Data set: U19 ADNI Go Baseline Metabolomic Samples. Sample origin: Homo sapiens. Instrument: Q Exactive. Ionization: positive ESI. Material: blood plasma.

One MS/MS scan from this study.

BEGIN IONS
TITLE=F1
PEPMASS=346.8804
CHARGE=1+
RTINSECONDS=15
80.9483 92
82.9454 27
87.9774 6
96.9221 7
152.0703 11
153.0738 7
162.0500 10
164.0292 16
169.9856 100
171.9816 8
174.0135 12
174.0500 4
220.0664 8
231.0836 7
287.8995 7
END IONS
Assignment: Likely inorganic or metal-containing ion. This scan alone may not settle the call. (p = 0.78)
